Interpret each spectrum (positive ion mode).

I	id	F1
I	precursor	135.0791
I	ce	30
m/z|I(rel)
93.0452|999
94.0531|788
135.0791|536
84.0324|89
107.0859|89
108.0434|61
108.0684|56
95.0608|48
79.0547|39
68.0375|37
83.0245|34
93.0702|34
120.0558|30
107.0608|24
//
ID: Low-mass fragments fit 107.0859 C8H11+, 93.0452 C5H5N2+. No confident formula. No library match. tR 1390 s.

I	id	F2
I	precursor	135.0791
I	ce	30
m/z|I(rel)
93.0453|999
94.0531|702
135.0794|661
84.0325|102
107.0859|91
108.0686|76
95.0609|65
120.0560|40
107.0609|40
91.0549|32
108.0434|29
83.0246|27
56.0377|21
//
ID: Low-mass fragments fit 107.0859 C8H11+, 95.0609 C5H7N2+, 93.0453 C5H5N2+. No confident formula. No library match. tR 1386 s.

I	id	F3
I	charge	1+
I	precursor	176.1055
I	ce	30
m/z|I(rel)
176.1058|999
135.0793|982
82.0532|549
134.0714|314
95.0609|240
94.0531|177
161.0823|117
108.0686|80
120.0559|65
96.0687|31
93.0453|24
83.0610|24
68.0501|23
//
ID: Low-mass fragments fit 161.0823 C8H9N4+, 134.0714 C7H8N3+, 120.0559 C6H6N3+. No confident formula. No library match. tR 1388 s.

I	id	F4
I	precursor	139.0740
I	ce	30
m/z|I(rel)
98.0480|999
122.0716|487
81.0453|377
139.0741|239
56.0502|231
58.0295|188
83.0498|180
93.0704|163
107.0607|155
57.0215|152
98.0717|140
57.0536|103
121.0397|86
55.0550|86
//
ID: Low-mass fragments fit 122.0716 C6H8N3+, 107.0607 C6H7N2+, 98.0717 C4H8N3+, 93.0704 C7H9+, 83.0498 C5H7O+, 81.0453 C4H5N2+. No confident formula. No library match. tR 1389 s.

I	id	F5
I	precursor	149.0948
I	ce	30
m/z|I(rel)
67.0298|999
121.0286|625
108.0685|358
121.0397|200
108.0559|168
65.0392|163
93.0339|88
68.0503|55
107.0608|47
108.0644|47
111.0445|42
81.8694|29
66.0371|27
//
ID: Low-mass fragments fit 108.0559 C5H6N3+, 93.0339 C6H5O+, 65.0392 C5H5+. No confident formula. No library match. The spectrum may be mixed. tR 1391 s.

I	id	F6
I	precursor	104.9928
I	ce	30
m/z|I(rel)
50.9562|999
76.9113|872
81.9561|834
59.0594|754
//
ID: Likely inorganic or metal-containing ion. Estimated probability 0.65. The spectrum may be mixed. tR 1380 s.

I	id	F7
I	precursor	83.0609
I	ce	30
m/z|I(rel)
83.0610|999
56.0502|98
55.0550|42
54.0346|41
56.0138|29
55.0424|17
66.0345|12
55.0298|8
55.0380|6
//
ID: Best ion formula, uncertain: C4H7N2+. Estimated probability 0.80. tR 1391 s.
Ranked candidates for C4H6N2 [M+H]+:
- Fomepizole, Cc1cn[nH]c1 (0.31)
- propanimidoyl cyanide, CCC(=N)C#N (0.07)
- 4-methylimidazole, Cc1cnc[nH]1 (0.06)
- 2-Methylimidazole, Cc1ncc[nH]1 (0.05)
- something else (0.51)
Fragment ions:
- 54.0346: C3H4N+ (CH3N lost)
- 55.0298: C2H3N2+ (C2H4 lost)
- 56.0502: C3H6N+ (HCN lost)
- 66.0345: C4H4N+ (NH3 lost)
- 83.0610: C4H7N2+ (precursor)

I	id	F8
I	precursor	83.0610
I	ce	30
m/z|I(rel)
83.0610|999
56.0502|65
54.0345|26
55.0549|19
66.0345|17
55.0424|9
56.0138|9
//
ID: Best ion formula, uncertain: C4H7N2+. Estimated probability 0.80. tR 1387 s.
Ranked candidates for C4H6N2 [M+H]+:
- Fomepizole, Cc1cn[nH]c1 (0.31)
- propanimidoyl cyanide, CCC(=N)C#N (0.07)
- 4-methylimidazole, Cc1cnc[nH]1 (0.06)
- 2-Methylimidazole, Cc1ncc[nH]1 (0.05)
- something else (0.51)
Fragment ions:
- 54.0345: C3H4N+ (CH3N lost)
- 56.0502: C3H6N+ (HCN lost)
- 66.0345: C4H4N+ (NH3 lost)
- 83.0610: C4H7N2+ (precursor)

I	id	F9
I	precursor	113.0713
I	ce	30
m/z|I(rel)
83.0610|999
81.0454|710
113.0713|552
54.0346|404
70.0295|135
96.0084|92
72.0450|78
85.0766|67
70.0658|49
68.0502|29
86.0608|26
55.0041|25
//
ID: Ion C5H9N2O+, likely [M+H]+ of C5H8N2O; structure open. Estimated probability 0.89. tR 1387 s.
Ranked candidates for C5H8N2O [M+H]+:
- 4-(methoxymethyl)-1H-pyrazole, COCc1cn[nH]c1 (0.07)
- 2-methoxy-1,2-dihydropyrazine, COC1C=NC=CN1 (0.05)
- something else (0.88)
Fragment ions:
- 54.0346: C3H4N+ (C2H5NO lost)
- 70.0295: C3H4NO+ (C2H5N lost)
- 70.0658: C4H8N+ (HNCO lost)
- 72.0450: C3H6NO+ (C2H3N lost)
- 81.0454: C4H5N2+ (CH4O lost)
- 83.0610: C4H7N2+ (CH2O lost)
- 85.0766: C4H9N2+ (CO lost)
- 113.0713: C5H9N2O+ (precursor)

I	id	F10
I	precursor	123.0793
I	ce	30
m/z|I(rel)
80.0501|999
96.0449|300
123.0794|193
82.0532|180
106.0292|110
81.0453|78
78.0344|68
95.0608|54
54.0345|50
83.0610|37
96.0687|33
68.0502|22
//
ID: Low-mass fragments fit 95.0608 C5H7N2+, 81.0453 C4H5N2+, 80.0501 C5H6N+, 78.0344 C5H4N+. No confident formula. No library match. tR 1383 s.

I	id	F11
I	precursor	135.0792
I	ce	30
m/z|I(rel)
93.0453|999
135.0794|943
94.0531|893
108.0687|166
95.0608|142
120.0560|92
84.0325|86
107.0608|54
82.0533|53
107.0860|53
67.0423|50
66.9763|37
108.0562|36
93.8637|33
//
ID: Mass differences fit HCN to 108.0687. Low-mass fragments fit 120.0560 C6H6N3+, 107.0860 C8H11+, 107.0608 C6H7N2+, 95.0608 C5H7N2+, 93.0453 C5H5N2+. No confident formula. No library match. tR 1382 s.

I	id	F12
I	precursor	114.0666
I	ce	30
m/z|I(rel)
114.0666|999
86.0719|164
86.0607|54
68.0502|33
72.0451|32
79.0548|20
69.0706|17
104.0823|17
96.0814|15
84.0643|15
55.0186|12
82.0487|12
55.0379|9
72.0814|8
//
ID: [M+H]+ of C4H7N3O; a weak lead is Creatinine, CN1CC(=O)NC1=N or something close to it. Estimated probability 0.51. tR 1387 s.
Ranked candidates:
- Creatinine, CN1CC(=O)NC1=N as [M+H]+ (0.36)
- Creatine, CN(CC(=O)O)C(=N)N as [M+H-H2O]+ (0.07)
- something else (0.57)
Fragment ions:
- 55.0186: C3H3O+ (CH5N3 lost)
- 72.0451: C3H6NO+ (CH2N2 lost)
- 86.0719: C3H8N3+ (CO lost)
- 114.0666: C4H8N3O+ (precursor)

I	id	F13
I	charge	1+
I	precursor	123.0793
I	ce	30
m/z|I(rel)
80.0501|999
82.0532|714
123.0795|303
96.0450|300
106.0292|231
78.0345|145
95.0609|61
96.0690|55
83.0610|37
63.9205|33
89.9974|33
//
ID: Low-mass fragments fit 95.0609 C5H7N2+, 80.0501 C5H6N+, 78.0345 C5H4N+. No confident formula. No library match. tR 1386 s.

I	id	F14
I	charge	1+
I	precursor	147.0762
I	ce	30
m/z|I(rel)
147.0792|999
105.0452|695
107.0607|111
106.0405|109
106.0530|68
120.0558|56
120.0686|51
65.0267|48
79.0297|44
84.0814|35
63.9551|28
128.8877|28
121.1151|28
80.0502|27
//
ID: No confident formula. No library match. tR 1381 s.

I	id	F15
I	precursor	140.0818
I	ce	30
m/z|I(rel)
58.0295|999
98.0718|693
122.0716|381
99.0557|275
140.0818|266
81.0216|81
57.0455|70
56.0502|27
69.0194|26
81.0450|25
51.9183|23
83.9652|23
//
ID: Ion C6H10N3O+, likely [M+H]+ of C6H9N3O; structure open. Estimated probability 0.86. tR 1390 s.
Ranked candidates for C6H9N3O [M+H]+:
- 2-methoxy-4,6-dimethyl-1,3,5-triazine, COc1nc(C)nc(C)n1 (0.15)
- something else (0.85)
Fragment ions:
- 57.0455: C2H5N2+ (C4H5NO lost)
- 58.0295: C2H4NO+ (C4H6N2 lost)
- 98.0718: C4H8N3+ (C2H2O lost)
- 99.0557: C4H7N2O+ (C2H3N lost)
- 122.0716: C6H8N3+ (H2O lost)
- 140.0818: C6H10N3O+ (precursor)

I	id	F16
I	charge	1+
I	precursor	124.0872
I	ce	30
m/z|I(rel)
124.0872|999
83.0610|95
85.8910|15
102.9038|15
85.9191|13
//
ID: Composition C6H10N3+; not identified further. A better scan would help confirm this. Estimated probability 0.98. tR 1389 s.
Fragment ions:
- 83.0610: C4H7N2+ (C2H3N lost)
- 124.0872: C6H10N3+ (precursor)

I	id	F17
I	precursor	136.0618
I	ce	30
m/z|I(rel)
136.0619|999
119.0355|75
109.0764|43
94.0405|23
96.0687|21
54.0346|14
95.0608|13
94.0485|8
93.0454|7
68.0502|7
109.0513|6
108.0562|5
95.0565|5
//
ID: Composition C5H6N5+; not identified further. A better scan would help confirm this. Estimated probability 0.98. tR 1384 s.
Fragment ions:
- 54.0346: C3H4N+ (C2H2N4 lost)
- 94.0405: C4H4N3+ (CH2N2 lost)
- 109.0513: C4H5N4+ (HCN lost)
- 119.0355: C5H3N4+ (NH3 lost)
- 136.0619: C5H6N5+ (precursor)

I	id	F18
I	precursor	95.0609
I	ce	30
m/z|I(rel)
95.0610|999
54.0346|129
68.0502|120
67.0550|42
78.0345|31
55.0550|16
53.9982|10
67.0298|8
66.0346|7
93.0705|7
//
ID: Mass differences fit NH3 to 78.0345, HCN to 68.0502. Low-mass fragments fit 78.0345 C5H4N+. No confident formula. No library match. tR 1386 s.

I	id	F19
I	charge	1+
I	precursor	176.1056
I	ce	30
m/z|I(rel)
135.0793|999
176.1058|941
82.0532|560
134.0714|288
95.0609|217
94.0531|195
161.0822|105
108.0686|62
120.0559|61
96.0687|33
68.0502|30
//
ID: Low-mass fragments fit 161.0822 C8H9N4+, 134.0714 C7H8N3+, 120.0559 C6H6N3+. No confident formula. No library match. tR 1384 s.

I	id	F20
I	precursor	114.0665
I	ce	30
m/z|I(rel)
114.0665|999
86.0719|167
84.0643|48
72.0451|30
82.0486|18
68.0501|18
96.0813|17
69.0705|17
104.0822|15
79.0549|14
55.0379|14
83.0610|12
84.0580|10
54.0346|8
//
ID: [M+H]+ of C4H7N3O; a weak lead is Creatinine, CN1CC(=O)NC1=N or something close to it. Estimated probability 0.51. tR 1383 s.
Ranked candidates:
- Creatinine, CN1CC(=O)NC1=N as [M+H]+ (0.36)
- Creatine, CN(CC(=O)O)C(=N)N as [M+H-H2O]+ (0.07)
- something else (0.57)
Fragment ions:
- 54.0346: C3H4N+ (CH4N2O lost)
- 72.0451: C3H6NO+ (CH2N2 lost)
- 86.0719: C3H8N3+ (CO lost)
- 114.0665: C4H8N3O+ (precursor)

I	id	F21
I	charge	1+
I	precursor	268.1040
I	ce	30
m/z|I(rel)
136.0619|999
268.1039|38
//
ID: Likely Adenosine, Nc1ncnc2c1ncn2C1OC(CO)C(O)C1O (C10H13N5O4, [M+H]+). A better scan would help confirm this. Estimated probability 0.70. tR 1381 s.
Ranked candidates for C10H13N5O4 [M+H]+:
- Adenosine, Nc1ncnc2c1ncn2C1OC(CO)C(O)C1O (0.70)
- something else (0.30)
Fragment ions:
- 136.0619: C5H6N5+ protonated adenine
- 268.1039: C10H14N5O4+ (precursor)

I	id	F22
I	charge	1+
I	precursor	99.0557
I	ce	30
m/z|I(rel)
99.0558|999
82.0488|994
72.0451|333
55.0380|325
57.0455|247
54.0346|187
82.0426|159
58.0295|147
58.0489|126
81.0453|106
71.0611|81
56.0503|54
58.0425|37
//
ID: Mass differences fit H2O to 81.0453, HCN to 72.0451, C2H2O to 57.0455, CH3NO to 54.0346. Low-mass fragments fit 81.0453 C4H5N2+. No confident formula. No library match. tR 1386 s.

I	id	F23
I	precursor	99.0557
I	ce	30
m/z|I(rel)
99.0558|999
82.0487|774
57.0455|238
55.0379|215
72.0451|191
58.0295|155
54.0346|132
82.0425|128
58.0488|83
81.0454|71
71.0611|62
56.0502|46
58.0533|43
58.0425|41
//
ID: Mass differences fit HCN to 72.0451, C2H2O to 57.0455, CH3NO to 54.0346. Low-mass fragments fit 81.0454 C4H5N2+, 72.0451 C3H6NO+, 71.0611 C3H7N2+. No confident formula. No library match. tR 1389 s.

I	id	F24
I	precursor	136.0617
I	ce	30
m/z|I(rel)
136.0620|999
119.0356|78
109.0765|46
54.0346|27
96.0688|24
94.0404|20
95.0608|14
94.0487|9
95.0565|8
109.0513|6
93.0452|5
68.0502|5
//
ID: Composition C5H6N5+; not identified further. A better scan would help confirm this. Estimated probability 0.98. tR 1387 s.
Fragment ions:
- 54.0346: C3H4N+ (C2H2N4 lost)
- 94.0404: C4H4N3+ (CH2N2 lost)
- 109.0513: C4H5N4+ (HCN lost)
- 119.0356: C5H3N4+ (NH3 lost)
- 136.0620: C5H6N5+ (precursor)

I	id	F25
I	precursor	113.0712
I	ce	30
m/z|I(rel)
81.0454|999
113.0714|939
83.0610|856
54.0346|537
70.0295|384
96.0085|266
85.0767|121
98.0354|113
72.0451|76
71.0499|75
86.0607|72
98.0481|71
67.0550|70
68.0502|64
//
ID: Ion C5H9N2O+, likely [M+H]+ of C5H8N2O; structure open. Estimated probability 0.89. tR 1390 s.
Ranked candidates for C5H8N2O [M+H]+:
- 4-(methoxymethyl)-1H-pyrazole, COCc1cn[nH]c1 (0.07)
- 2-methoxy-1,2-dihydropyrazine, COC1C=NC=CN1 (0.05)
- something else (0.88)
Fragment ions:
- 54.0346: C3H4N+ (C2H5NO lost)
- 68.0502: C4H6N+ (CH3NO lost)
- 70.0295: C3H4NO+ (C2H5N lost)
- 71.0499: C4H7O+ (CH2N2 lost)
- 72.0451: C3H6NO+ (C2H3N lost)
- 81.0454: C4H5N2+ (CH4O lost)
- 83.0610: C4H7N2+ (CH2O lost)
- 85.0767: C4H9N2+ (CO lost)
- 86.0607: C4H8NO+ (HCN lost)
- 113.0714: C5H9N2O+ (precursor)

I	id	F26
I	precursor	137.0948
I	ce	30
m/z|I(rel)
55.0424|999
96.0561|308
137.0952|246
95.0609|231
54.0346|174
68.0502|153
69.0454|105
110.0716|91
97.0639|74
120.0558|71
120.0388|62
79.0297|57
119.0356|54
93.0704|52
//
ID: Low-mass fragments fit 110.0716 C5H8N3+, 96.0561 C4H6N3+, 95.0609 C5H7N2+, 93.0704 C7H9+, 79.0297 C4H3N2+, 69.0454 C3H5N2+. No confident formula. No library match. The spectrum may be mixed. tR 1389 s.

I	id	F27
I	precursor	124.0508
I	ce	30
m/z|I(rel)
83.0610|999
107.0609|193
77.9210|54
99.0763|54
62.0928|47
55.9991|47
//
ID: No confident formula. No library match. The spectrum may be mixed. tR 1384 s.

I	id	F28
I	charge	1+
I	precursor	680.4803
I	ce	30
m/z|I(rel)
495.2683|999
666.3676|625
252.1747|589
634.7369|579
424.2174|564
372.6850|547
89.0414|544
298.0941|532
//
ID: Composition C42H67NO4P+; not identified further. This ion alone may not settle the call. Some main peaks are unassigned, so the spectrum may be mixed. tR 1381 s.

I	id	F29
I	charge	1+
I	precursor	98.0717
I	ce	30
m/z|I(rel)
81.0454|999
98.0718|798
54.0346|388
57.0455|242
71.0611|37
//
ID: Ion C4H8N3+, likely [M+H]+ of C4H7N3; structure open. Estimated probability 0.84. tR 1388 s.
Fragment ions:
- 54.0346: C3H4N+ (CH4N2 lost)
- 57.0455: C2H5N2+ (C2H3N lost)
- 81.0454: C4H5N2+ (NH3 lost)
- 98.0718: C4H8N3+ (precursor)

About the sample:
Organism or sample type: Mus musculus
MS platform: Thermo Q Exactive HF-X Orbitrap
Sample metadata: genotype: hepatic Pptc7 knockout; extract: acetonitrile/methanol/water 4/4/2; material: Liver; method: HILIC positive mode; treatment: fasting 18 h; chromatography: HILIC; Merck ZIC-HILIC (2.1x100 mm, 3.5 μm)
Dataset: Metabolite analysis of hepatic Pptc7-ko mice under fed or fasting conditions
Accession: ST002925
